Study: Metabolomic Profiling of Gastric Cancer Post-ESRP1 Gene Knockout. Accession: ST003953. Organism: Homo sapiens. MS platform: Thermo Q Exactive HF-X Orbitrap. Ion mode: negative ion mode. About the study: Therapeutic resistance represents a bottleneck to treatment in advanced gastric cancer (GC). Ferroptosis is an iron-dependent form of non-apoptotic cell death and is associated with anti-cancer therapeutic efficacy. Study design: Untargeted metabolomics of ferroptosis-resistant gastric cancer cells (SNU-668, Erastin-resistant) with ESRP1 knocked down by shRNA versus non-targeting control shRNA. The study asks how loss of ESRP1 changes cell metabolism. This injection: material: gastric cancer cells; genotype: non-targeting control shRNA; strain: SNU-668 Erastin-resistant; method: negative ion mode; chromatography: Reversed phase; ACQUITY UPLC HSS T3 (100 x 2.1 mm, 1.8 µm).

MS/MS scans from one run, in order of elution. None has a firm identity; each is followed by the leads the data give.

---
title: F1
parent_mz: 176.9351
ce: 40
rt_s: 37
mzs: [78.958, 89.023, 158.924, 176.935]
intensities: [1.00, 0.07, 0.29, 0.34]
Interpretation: Likely inorganic or metal-containing ion.

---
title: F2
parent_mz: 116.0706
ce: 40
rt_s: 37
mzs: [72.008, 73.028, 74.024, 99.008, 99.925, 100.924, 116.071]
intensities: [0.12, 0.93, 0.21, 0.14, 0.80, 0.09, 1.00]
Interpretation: C5H10NO2-; most likely C5H11NO2 as [M-H]-. No structure assigned.
Annotated peaks: 72.008: C2H2NO2-; 73.028: C3H5O2-; 74.024: C2H4NO2-; 116.071: C5H10NO2- (precursor)

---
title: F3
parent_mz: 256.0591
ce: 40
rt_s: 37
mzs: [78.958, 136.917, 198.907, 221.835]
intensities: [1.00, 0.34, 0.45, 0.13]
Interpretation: Likely inorganic or metal-containing ion.
